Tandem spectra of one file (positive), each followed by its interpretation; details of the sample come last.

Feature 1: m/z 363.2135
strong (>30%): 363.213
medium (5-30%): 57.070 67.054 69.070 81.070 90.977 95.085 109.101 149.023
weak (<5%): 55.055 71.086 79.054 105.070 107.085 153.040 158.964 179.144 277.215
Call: Best ion formula, uncertain: C19H32NaO5+. Another ion of the same compound would help confirm this. (p = 0.88). Eluted at 5.0 min.
Annotated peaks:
- 55.055: C4H7+
- 57.070: C4H9+
- 67.054: C5H7+
- 69.070: C5H9+
- 71.086: C5H11+
- 79.054: C6H7+
- 81.070: C6H9+
- 95.085: C7H11+
- 105.070: C8H9+
- 107.085: C8H11+
- 109.101: C8H13+
- 149.023: C8H5O3+
- 363.213: C19H32NaO5+ (precursor)

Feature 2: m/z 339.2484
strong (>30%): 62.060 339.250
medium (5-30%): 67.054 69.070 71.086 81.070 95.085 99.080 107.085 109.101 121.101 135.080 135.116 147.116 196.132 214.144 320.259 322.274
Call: Composition C18H36NaO4+; not identified further. Eluted at 5.0 min.

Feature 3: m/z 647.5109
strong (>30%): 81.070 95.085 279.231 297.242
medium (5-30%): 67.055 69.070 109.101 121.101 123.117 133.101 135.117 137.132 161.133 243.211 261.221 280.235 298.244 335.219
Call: Best ion formula, uncertain: C36H71O9+. Another ion of the same compound would help confirm this. (p = 0.63). Eluted at 4.9 min.
Annotated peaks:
- 67.055: C5H7+
- 69.070: C5H9+
- 81.070: C6H9+
- 95.085: C7H11+
- 109.101: C8H13+
- 121.101: C9H13+
- 123.117: C9H15+
- 133.101: C10H13+
- 135.117: C10H15+
- 137.132: C10H17+
- 161.133: C12H17+
- 243.211: C18H27+
- 261.221: C18H29O+
- 279.231: C18H31O2+
- 297.242: C18H33O3+
- 335.219: C20H31O4+

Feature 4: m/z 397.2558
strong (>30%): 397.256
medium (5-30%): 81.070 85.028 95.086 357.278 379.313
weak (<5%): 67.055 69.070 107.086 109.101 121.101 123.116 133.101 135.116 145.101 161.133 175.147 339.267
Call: Ion C20H38NaO6+, likely [M+Na]+ of C20H38O6; structure open. Another ion of the same compound would help confirm this. (p = 0.88). Eluted at 4.9 min.
Annotated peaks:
- 67.055: C5H7+
- 69.070: C5H9+
- 81.070: C6H9+
- 85.028: C4H5O2+
- 95.086: C7H11+
- 107.086: C8H11+
- 109.101: C8H13+
- 121.101: C9H13+
- 123.116: C9H15+
- 133.101: C10H13+
- 135.116: C10H15+
- 145.101: C11H13+
- 161.133: C12H17+
- 175.147: C13H19+
- 397.256: C20H38NaO6+ (precursor)

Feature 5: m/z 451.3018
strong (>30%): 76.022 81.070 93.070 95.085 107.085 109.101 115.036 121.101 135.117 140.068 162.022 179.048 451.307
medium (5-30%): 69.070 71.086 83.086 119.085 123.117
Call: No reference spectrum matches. No formula scored well. By mass alone: 135.117 C10H15+, 123.117 C9H15+, 121.101 C9H13+, 119.085 C9H11+, 109.101 C8H13+, 107.085 C8H11+, 95.085 C7H11+, 93.070 C7H9+, 83.086 C6H11+, 81.070 C6H9+, 71.086 C5H11+, 69.070 C5H9+. Eluted at 5.1 min.

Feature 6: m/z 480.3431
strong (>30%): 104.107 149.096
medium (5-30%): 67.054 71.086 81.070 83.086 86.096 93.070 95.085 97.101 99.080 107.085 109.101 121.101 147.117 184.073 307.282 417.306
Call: Ion C24H51NO6P+, likely [M+H]+ of C24H50NO6P; structure open. Class: Glycerophospholipids. A better scan would help confirm this. (p = 0.80). Eluted at 5.1 min.
Annotated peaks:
- 67.054: C5H7+
- 71.086: C5H11+
- 81.070: C6H9+
- 83.086: C6H11+
- 86.096: C5H12N+
- 93.070: C7H9+
- 95.085: C7H11+
- 97.101: C7H13+
- 99.080: C6H11O+
- 104.107: C5H14NO+
- 107.085: C8H11+
- 109.101: C8H13+
- 121.101: C9H13+
- 147.117: C11H15+
- 149.096: C10H13O+
- 184.073: C5H15NO4P+

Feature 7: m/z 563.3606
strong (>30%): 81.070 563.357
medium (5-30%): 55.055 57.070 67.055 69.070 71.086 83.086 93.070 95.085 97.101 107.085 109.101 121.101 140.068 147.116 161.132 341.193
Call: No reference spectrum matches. Ranked ion formulas (unconfirmed): C32H51O8+ (92% of fragment height). By mass alone: 161.132 C12H17+, 147.116 C11H15+, 121.101 C9H13+, 109.101 C8H13+, 107.085 C8H11+, 97.101 C7H13+, 95.085 C7H11+, 93.070 C7H9+, 83.086 C6H11+, 81.070 C6H9+, 71.086 C5H11+, 69.070 C5H9+, 67.055 C5H7+, 57.070 C4H9+, 55.055 C4H7+. Eluted at 5.0 min.

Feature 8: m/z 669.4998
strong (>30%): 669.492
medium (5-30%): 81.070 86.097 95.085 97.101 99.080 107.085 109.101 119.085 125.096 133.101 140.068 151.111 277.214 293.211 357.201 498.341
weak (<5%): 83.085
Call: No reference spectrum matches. No formula scored well. By mass alone: 133.101 C10H13+, 119.085 C9H11+, 109.101 C8H13+, 107.085 C8H11+, 97.101 C7H13+, 95.085 C7H11+, 86.097 C5H12N+, 83.085 C6H11+, 81.070 C6H9+. Eluted at 5.0 min.

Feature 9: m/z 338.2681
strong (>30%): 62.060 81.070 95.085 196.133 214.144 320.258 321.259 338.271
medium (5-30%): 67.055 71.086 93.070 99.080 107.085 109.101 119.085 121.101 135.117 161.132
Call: A weak lead: NAE 18:3;O, C20H35NO3, [M+H]+. (p = 0.67). Eluted at 4.9 min.
Annotated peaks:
- 62.060: C2H8NO+
- 67.055: C5H7+
- 71.086: C5H11+
- 81.070: C6H9+
- 93.070: C7H9+
- 95.085: C7H11+
- 99.080: C6H11O+
- 107.085: C8H11+
- 109.101: C8H13+
- 119.085: C9H11+
- 121.101: C9H13+
- 135.117: C10H15+
- 161.132: C12H17+
- 196.133: C11H18NO2+
- 214.144: C11H20NO3+
- 320.258: C20H34NO2+ loss of H2O
- 338.271: C20H36NO3+ (precursor)

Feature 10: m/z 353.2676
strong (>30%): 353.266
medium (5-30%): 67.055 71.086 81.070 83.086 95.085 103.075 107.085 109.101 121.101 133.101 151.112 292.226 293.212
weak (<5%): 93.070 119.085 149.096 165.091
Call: Ion C21H37O4+, likely [M+H]+ of C21H36O4; structure open. A better scan would help confirm this. (p = 0.84). Eluted at 5.1 min.
Annotated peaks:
- 67.055: C5H7+
- 71.086: C5H11+
- 81.070: C6H9+
- 83.086: C6H11+
- 93.070: C7H9+
- 95.085: C7H11+
- 103.075: C5H11O2+
- 107.085: C8H11+
- 109.101: C8H13+
- 119.085: C9H11+
- 121.101: C9H13+
- 133.101: C10H13+
- 149.096: C10H13O+
- 151.112: C10H15O+
- 165.091: C10H13O2+
- 293.212: C18H29O3+ loss of C3H8O
- 353.266: C21H37O4+ (precursor)

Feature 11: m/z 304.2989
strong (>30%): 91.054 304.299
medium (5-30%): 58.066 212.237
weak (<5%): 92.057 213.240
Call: Likely Benzododecinium, CCCCCCCCCCCC[N+](C)(C)Cc1ccccc1 or a close isomer (C21H38N, [M]+). Class: Benzene and substituted derivatives. (p = 0.82). Eluted at 5.1 min.
Chance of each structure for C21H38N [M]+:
- 82% Benzododecinium, CCCCCCCCCCCC[N+](C)(C)Cc1ccccc1
- 18% other
Annotated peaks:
- 58.066: C3H8N+
- 91.054: C7H7+
- 212.237: C14H30N+ loss of C7H8
- 304.299: C21H38N+ (precursor)

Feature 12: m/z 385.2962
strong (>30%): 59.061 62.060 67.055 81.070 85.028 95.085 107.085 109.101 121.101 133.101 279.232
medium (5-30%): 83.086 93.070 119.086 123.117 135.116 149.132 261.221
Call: Best ion formula, uncertain: C22H41O5+. (p = 0.53). Eluted at 5.0 min.
Annotated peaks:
- 67.055: C5H7+
- 81.070: C6H9+
- 83.086: C6H11+
- 85.028: C4H5O2+
- 93.070: C7H9+
- 95.085: C7H11+
- 107.085: C8H11+
- 109.101: C8H13+
- 119.086: C9H11+
- 121.101: C9H13+
- 123.117: C9H15+
- 133.101: C10H13+
- 135.116: C10H15+
- 149.132: C11H17+
- 279.232: C18H31O2+

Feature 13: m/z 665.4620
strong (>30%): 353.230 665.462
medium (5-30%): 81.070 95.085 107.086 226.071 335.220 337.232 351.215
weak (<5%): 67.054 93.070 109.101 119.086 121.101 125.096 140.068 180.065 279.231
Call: Best ion formula, uncertain: C36H66NaO9+. A better scan would help confirm this. (p = 0.72). Eluted at 5.0 min.
Annotated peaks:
- 67.054: C5H7+
- 81.070: C6H9+
- 93.070: C7H9+
- 95.085: C7H11+
- 107.086: C8H11+
- 109.101: C8H13+
- 119.086: C9H11+
- 121.101: C9H13+
- 125.096: C8H13O+
- 665.462: C36H66NaO9+ (precursor)

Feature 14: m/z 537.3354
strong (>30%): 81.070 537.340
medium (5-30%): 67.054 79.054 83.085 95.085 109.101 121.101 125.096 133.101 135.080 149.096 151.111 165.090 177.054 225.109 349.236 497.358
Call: Best ion formula, uncertain: C28H50NaO8+. A better scan would help confirm this. (p = 0.67). Eluted at 5.1 min.
Annotated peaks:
- 67.054: C5H7+
- 79.054: C6H7+
- 81.070: C6H9+
- 83.085: C6H11+
- 95.085: C7H11+
- 109.101: C8H13+
- 121.101: C9H13+
- 125.096: C8H13O+
- 133.101: C10H13+
- 135.080: C9H11O+
- 149.096: C10H13O+
- 151.111: C10H15O+
- 165.090: C10H13O2+
- 177.054: C10H9O3+
- 225.109: C10H18NaO4+
- 537.340: C28H50NaO8+ (precursor)

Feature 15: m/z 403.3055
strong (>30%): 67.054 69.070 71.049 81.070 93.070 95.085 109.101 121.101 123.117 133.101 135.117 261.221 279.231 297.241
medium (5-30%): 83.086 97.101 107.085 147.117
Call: Ion C22H43O6+, likely [M+H]+ of C22H42O6; structure open. (p = 0.80). Eluted at 5.0 min.
Annotated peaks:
- 67.054: C5H7+
- 69.070: C5H9+
- 71.049: C4H7O+
- 81.070: C6H9+
- 83.086: C6H11+
- 93.070: C7H9+
- 95.085: C7H11+
- 97.101: C7H13+
- 107.085: C8H11+
- 109.101: C8H13+
- 121.101: C9H13+
- 123.117: C9H15+
- 133.101: C10H13+
- 135.117: C10H15+
- 147.117: C11H15+
- 297.241: C18H33O3+

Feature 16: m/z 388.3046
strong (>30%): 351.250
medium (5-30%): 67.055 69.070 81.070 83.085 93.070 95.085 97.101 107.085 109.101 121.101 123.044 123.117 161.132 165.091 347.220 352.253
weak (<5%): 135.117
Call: Best ion formula, uncertain: C21H42NO5+. Another ion of the same compound would help confirm this. Some main peaks are unassigned, so the spectrum may be mixed. Eluted at 5.1 min.

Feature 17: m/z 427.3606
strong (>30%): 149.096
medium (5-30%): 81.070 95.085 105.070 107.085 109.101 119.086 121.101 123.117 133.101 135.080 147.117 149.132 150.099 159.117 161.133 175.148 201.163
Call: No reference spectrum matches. No formula scored well. By mass alone: 161.133 C12H17+, 159.117 C12H15+, 149.132 C11H17+, 147.117 C11H15+, 133.101 C10H13+, 123.117 C9H15+, 121.101 C9H13+, 119.086 C9H11+, 109.101 C8H13+, 107.085 C8H11+, 105.070 C8H9+, 95.085 C7H11+, 81.070 C6H9+. Eluted at 5.1 min.

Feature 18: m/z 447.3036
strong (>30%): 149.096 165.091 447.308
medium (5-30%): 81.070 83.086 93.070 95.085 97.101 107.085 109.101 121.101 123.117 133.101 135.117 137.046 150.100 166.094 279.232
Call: Ion C25H44NaO5+, likely [M+Na]+ of C25H44O5; structure open. Another ion of the same compound would help confirm this. (p = 0.76). Eluted at 5.0 min.
Annotated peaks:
- 81.070: C6H9+
- 83.086: C6H11+
- 93.070: C7H9+
- 95.085: C7H11+
- 97.101: C7H13+
- 107.085: C8H11+
- 109.101: C8H13+
- 121.101: C9H13+
- 123.117: C9H15+
- 133.101: C10H13+
- 135.117: C10H15+
- 149.096: C10H13O+
- 165.091: C10H13O2+
- 279.232: C18H31O2+
- 447.308: C25H44NaO5+ (precursor)

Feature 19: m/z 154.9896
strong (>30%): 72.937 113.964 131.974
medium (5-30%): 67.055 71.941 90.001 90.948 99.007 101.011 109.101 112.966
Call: Reads as inorganic or metal-containing ion. (p = 0.80). Eluted at 5.1 min.

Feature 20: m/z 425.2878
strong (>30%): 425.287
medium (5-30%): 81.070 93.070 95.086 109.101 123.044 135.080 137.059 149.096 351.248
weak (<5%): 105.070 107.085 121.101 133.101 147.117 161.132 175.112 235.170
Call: Ion C22H42NaO6+, likely [M+Na]+ of C22H42O6; structure open. Another ion of the same compound would help confirm this. (p = 0.75). Eluted at 5.0 min.
Annotated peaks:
- 81.070: C6H9+
- 93.070: C7H9+
- 95.086: C7H11+
- 105.070: C8H9+
- 107.085: C8H11+
- 109.101: C8H13+
- 121.101: C9H13+
- 123.044: C7H7O2+
- 133.101: C10H13+
- 135.080: C9H11O+
- 137.059: C8H9O2+
- 147.117: C11H15+
- 149.096: C10H13O+
- 161.132: C12H17+
- 175.112: C12H15O+
- 351.248: C19H36NaO4+ loss of C3H6O2
- 425.287: C22H42NaO6+ (precursor)

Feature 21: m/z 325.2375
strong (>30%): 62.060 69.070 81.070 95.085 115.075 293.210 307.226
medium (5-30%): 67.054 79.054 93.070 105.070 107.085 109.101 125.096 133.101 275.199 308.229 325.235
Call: Ion C19H33O4+, likely [M+H]+ of C19H32O4; structure open. (p = 0.78). Eluted at 5.0 min.
Annotated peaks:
- 67.054: C5H7+
- 69.070: C5H9+
- 79.054: C6H7+
- 81.070: C6H9+
- 93.070: C7H9+
- 95.085: C7H11+
- 105.070: C8H9+
- 107.085: C8H11+
- 109.101: C8H13+
- 115.075: C6H11O2+
- 125.096: C8H13O+
- 133.101: C10H13+
- 275.199: C18H27O2+ loss of CH6O2
- 293.210: C18H29O3+ loss of CH4O
- 307.226: C19H31O3+ loss of H2O
- 325.235: C19H33O4+ (precursor)

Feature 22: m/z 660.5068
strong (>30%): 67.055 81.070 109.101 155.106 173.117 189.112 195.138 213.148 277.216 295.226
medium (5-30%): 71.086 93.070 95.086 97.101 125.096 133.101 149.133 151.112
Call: Best ion formula, uncertain: C36H70NO9+. Another ion of the same compound would help confirm this. (p = 0.52). Eluted at 5.0 min.
Annotated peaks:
- 67.055: C5H7+
- 71.086: C5H11+
- 81.070: C6H9+
- 93.070: C7H9+
- 95.086: C7H11+
- 97.101: C7H13+
- 109.101: C8H13+
- 125.096: C8H13O+
- 133.101: C10H13+
- 149.133: C11H17+
- 151.112: C10H15O+
- 155.106: C9H15O2+
- 173.117: C9H17O3+
- 189.112: C9H17O4+
- 195.138: C12H19O2+
- 213.148: C12H21O3+
- 277.216: C18H29O2+
- 295.226: C18H31O3+

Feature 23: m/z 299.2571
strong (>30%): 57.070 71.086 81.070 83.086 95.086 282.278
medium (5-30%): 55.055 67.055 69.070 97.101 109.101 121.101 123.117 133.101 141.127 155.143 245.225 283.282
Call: Ion C18H35O3+, likely [M+H]+ of C18H34O3; structure open. (p = 0.75). Eluted at 5.1 min.
Chance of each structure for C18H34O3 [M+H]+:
- 8% FA 18:1+1O, CCCCCCCCC1OC1CCCCCCCC(=O)O
- 92% other
Annotated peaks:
- 55.055: C4H7+
- 57.070: C4H9+
- 67.055: C5H7+
- 69.070: C5H9+
- 71.086: C5H11+
- 81.070: C6H9+
- 83.086: C6H11+
- 95.086: C7H11+
- 97.101: C7H13+
- 109.101: C8H13+
- 121.101: C9H13+
- 123.117: C9H15+
- 133.101: C10H13+
- 141.127: C9H17O+
- 155.143: C10H19O+
- 245.225: C18H29+ loss of 3 H2O

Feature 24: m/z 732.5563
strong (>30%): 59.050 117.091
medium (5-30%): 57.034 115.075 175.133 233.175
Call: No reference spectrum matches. Ranked ion formulas (unconfirmed): C40H79NO8P+ (97% of fragment height). By mass alone: 59.050 C3H7O+, 57.034 C3H5O+. Eluted at 5.0 min.

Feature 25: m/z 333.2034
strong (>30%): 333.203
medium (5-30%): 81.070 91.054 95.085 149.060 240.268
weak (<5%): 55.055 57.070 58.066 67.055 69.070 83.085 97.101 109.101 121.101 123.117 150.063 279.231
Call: Best ion formula, uncertain: C18H30NaO4+. (p = 0.58). Eluted at 5.0 min.
Annotated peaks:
- 55.055: C4H7+
- 57.070: C4H9+
- 67.055: C5H7+
- 69.070: C5H9+
- 81.070: C6H9+
- 83.085: C6H11+
- 91.054: C7H7+
- 95.085: C7H11+
- 97.101: C7H13+
- 109.101: C8H13+
- 121.101: C9H13+
- 123.117: C9H15+
- 149.060: C9H9O2+
- 333.203: C18H30NaO4+ (precursor)

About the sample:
Species: Mus musculus
Instrument: Q Exactive
Preparation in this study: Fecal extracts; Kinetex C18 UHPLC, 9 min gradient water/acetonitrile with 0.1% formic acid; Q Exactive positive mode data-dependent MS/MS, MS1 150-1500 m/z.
Method: C18 UHPLC, Q Exactive, positive mode
Strain: C57BL/6N
Material: feces
Dataset: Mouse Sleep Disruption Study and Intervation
